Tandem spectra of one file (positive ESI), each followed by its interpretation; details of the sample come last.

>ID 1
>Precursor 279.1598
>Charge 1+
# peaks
m/z: 149.024 Int.: 1000 (C8H5O3+ (C8H18O lost)); m/z: 279.157 Int.: 111 (C16H23O4+ (precursor))
Likely formula C16H22O4 ([M+H]+, ion C16H23O4+). It comes off at 21.4 min.
Structure candidates for C16H22O4 [M+H]+, most likely first: Dibutyl phthalate, CCCCOC(=O)c1ccccc1C(=O)OCCCC, p=0.26; Diisobutyl phthalate, CC(C)COC(=O)c1ccccc1C(=O)OCC(C)C, p=0.05; Octyl hydrogen phthalate, CCCCCCCCOC(=O)c1ccccc1C(=O)O, p=0.05; not listed, p=0.64

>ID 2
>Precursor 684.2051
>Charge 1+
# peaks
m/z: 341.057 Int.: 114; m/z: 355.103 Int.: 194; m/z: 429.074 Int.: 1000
Likely siloxane background ion. This scan alone may not settle the call. It comes off at 21.5 min.

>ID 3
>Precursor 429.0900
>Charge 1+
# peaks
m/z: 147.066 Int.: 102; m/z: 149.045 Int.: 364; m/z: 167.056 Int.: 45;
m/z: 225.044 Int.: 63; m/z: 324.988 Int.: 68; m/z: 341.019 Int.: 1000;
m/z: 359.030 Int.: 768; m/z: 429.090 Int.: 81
Likely siloxane background ion. It comes off at 21.6 min.

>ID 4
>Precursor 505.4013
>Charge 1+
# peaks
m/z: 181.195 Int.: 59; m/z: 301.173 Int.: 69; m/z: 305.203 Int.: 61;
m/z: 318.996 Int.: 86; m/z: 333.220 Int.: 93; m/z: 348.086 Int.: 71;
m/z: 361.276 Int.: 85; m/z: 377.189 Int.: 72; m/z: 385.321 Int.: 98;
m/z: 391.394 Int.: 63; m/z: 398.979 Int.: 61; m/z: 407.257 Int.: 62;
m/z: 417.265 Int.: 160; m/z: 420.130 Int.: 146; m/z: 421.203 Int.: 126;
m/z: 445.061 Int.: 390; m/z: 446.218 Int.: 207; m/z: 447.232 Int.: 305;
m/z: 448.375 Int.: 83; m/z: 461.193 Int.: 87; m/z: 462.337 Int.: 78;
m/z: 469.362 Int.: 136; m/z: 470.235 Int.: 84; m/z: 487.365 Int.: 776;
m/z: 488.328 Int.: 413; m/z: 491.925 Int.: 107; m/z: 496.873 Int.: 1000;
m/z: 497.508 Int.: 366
Best ion formula, uncertain: C30H53N2O4+. This scan alone may not settle the call. It comes off at 21.7 min.

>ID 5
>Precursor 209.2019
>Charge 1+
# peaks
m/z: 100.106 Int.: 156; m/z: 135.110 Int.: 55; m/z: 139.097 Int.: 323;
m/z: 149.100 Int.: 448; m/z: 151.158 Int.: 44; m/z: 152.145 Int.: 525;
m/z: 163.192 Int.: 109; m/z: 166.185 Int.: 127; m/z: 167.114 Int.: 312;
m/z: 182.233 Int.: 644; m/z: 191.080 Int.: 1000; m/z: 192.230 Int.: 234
Ion formula C13H25N2+; adduct and structure open. This scan alone may not settle the call. It comes off at 21.7 min.

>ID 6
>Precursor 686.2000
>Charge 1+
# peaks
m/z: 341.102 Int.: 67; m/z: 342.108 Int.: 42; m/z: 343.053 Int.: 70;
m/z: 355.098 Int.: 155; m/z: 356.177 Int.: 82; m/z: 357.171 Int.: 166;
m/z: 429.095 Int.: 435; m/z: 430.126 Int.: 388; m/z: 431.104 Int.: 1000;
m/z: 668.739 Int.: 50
Likely siloxane background ion. This scan alone may not settle the call. It comes off at 21.7 min.

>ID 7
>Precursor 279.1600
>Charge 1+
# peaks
m/z: 149.024 Int.: 1000 (C8H5O3+ (C8H18O lost)); m/z: 279.156 Int.: 103 (C16H23O4+ (precursor))
Likely formula C16H22O4 ([M+H]+, ion C16H23O4+). Likely class: Benzene and substituted derivatives. It comes off at 21.8 min.
Structure candidates for C16H22O4 [M+H]+, most likely first: Dibutyl phthalate, CCCCOC(=O)c1ccccc1C(=O)OCCCC, p=0.26; Diisobutyl phthalate, CC(C)COC(=O)c1ccccc1C(=O)OCC(C)C, p=0.05; Octyl hydrogen phthalate, CCCCCCCCOC(=O)c1ccccc1C(=O)O, p=0.05; not listed, p=0.64

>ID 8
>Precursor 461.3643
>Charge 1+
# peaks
m/z: 149.024 Int.: 1000 (C8H5O3+)
Likely formula C29H48O4 ([M+H]+, ion C29H49O4+). It comes off at 21.8 min.
Structure candidates for C29H48O4 [M+H]+, most likely first: 1-O-decyl 2-O-undecyl benzene-1,2-dicarboxylate, CCCCCCCCCCCOC(=O)c1ccccc1C(=O)OCCCCCCCCCC, p=0.23; 2-henicosoxycarbonylbenzoic acid, CCCCCCCCCCCCCCCCCCCCCOC(=O)c1ccccc1C(=O)O, p=0.11; not listed, p=0.66

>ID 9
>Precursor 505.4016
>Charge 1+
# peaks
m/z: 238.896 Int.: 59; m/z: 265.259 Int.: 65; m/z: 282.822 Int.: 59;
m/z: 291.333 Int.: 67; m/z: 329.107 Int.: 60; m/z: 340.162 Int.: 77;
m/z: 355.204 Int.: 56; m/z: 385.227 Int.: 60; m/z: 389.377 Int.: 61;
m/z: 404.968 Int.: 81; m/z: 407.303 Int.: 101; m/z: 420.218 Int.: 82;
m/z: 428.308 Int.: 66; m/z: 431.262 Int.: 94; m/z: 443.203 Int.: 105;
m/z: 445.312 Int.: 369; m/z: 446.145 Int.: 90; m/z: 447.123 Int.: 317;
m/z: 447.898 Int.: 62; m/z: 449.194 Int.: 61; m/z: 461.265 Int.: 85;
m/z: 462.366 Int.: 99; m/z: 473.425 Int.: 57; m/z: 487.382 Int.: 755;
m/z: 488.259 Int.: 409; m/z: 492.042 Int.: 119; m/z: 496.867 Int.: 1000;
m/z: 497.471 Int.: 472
Best ion formula, uncertain: C30H53N2O4+. This scan alone may not settle the call. It comes off at 21.8 min.

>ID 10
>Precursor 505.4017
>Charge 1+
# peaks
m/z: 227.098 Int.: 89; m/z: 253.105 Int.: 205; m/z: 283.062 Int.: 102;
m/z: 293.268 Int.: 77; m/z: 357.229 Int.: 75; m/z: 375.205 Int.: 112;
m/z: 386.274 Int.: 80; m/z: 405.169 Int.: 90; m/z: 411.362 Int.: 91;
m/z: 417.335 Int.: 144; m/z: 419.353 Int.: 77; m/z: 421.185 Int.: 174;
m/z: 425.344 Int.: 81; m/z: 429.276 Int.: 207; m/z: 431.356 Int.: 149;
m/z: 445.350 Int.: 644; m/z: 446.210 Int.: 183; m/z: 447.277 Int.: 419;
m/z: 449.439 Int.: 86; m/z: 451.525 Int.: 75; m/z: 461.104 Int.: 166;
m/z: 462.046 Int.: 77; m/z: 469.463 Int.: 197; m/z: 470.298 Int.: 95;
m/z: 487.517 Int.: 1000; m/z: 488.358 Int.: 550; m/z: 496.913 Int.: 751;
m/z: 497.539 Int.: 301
Best ion formula, uncertain: C30H53N2O4+. This scan alone may not settle the call. It comes off at 22.0 min.

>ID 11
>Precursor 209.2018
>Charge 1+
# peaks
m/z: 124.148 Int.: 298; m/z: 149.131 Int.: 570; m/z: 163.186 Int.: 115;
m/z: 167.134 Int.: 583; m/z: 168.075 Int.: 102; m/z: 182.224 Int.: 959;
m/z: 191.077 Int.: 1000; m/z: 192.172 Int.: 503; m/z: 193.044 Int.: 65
Ion formula C13H25N2+; adduct and structure open. This scan alone may not settle the call. It comes off at 22.3 min.

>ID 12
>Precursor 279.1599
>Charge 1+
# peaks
m/z: 149.024 Int.: 1000 (C8H5O3+ (C8H18O lost)); m/z: 279.157 Int.: 56 (C16H23O4+ (precursor))
Likely formula C16H22O4 ([M+H]+, ion C16H23O4+). It comes off at 22.3 min.
Structure candidates for C16H22O4 [M+H]+, most likely first: Diisobutyl phthalate, CC(C)COC(=O)c1ccccc1C(=O)OCC(C)C, p=0.15; Dibutyl phthalate, CCCCOC(=O)c1ccccc1C(=O)OCCCC, p=0.06; Octyl hydrogen phthalate, CCCCCCCCOC(=O)c1ccccc1C(=O)O, p=0.05; not listed, p=0.74

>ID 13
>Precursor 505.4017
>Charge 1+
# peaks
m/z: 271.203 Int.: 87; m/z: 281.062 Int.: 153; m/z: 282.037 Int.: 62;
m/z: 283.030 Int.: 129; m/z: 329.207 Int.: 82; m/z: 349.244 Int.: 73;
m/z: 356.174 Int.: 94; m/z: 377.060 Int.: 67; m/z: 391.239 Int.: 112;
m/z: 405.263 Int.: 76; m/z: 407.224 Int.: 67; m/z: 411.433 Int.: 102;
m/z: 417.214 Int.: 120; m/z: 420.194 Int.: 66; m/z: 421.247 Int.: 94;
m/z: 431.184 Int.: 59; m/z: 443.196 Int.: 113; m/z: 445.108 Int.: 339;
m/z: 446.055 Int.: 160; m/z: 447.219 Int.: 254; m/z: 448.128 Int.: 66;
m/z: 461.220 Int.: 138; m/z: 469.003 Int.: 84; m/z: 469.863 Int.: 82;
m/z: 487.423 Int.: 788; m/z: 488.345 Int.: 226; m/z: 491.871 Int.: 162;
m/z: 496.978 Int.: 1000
Best ion formula, uncertain: C30H53N2O4+. This scan alone may not settle the call. It comes off at 22.5 min.

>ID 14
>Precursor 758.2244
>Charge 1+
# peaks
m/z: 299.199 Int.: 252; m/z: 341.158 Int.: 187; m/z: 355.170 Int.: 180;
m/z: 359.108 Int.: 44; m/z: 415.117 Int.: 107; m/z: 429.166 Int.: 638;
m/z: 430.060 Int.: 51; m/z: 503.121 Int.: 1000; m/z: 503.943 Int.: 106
Likely siloxane background ion. This scan alone may not settle the call. It comes off at 22.6 min.

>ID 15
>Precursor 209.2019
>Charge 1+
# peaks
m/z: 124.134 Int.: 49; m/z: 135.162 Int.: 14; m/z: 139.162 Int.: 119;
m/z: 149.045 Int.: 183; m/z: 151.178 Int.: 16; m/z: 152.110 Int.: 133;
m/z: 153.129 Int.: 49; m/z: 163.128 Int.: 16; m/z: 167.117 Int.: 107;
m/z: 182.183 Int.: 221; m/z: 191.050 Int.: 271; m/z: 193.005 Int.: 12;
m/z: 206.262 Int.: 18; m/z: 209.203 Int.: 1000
Ion formula C13H25N2+; adduct and structure open. This scan alone may not settle the call. It comes off at 22.6 min.

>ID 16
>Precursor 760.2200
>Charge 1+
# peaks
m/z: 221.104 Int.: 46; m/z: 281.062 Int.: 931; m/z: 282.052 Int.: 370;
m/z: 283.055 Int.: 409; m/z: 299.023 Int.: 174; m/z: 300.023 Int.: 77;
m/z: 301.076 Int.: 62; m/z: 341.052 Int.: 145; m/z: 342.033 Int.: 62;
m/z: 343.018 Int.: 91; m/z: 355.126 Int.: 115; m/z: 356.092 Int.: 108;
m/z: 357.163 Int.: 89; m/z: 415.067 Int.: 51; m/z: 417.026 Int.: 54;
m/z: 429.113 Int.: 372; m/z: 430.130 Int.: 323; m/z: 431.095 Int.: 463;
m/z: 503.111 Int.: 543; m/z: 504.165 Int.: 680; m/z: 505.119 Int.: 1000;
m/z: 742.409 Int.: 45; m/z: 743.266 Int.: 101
Likely siloxane background ion. This scan alone may not settle the call. It comes off at 22.6 min.

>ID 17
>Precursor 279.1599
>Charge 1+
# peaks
m/z: 149.024 Int.: 1000 (C8H5O3+ (C8H18O lost)); m/z: 279.157 Int.: 57 (C16H23O4+ (precursor))
[M+H]+ of C16H22O4; a weak lead is Dibutyl phthalate, CCCCOC(=O)c1ccccc1C(=O)OCCCC or something close to it. Likely class: Benzene and substituted derivatives. It comes off at 22.7 min.
Structure candidates for C16H22O4 [M+H]+, most likely first: Dibutyl phthalate, CCCCOC(=O)c1ccccc1C(=O)OCCCC, p=0.52; Diisobutyl phthalate, CC(C)COC(=O)c1ccccc1C(=O)OCC(C)C, p=0.07; MEHP, CCCCC(CC)COC(=O)c1ccccc1C(=O)O, p=0.05; not listed, p=0.36

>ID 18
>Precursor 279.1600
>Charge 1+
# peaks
m/z: 149.024 Int.: 1000 (C8H5O3+ (C8H18O lost)); m/z: 279.157 Int.: 98 (C16H23O4+ (precursor))
Likely formula C16H22O4 ([M+H]+, ion C16H23O4+). Likely class: Benzene and substituted derivatives. It comes off at 22.8 min.
Structure candidates for C16H22O4 [M+H]+, most likely first: Dibutyl phthalate, CCCCOC(=O)c1ccccc1C(=O)OCCCC, p=0.26; Diisobutyl phthalate, CC(C)COC(=O)c1ccccc1C(=O)OCC(C)C, p=0.05; Octyl hydrogen phthalate, CCCCCCCCOC(=O)c1ccccc1C(=O)O, p=0.04; not listed, p=0.65

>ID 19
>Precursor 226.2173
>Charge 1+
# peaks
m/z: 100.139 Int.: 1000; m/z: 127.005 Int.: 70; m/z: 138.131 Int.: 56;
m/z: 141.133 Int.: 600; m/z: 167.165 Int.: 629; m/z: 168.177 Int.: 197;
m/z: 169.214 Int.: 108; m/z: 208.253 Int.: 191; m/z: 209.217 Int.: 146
Best ion formula, uncertain: C14H28NO+. This scan alone may not settle the call. It comes off at 22.9 min.

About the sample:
Instrument: LTQ Velos ETD
Run type: blank
Method: lipidomics LC-MS/MS positive mode
Data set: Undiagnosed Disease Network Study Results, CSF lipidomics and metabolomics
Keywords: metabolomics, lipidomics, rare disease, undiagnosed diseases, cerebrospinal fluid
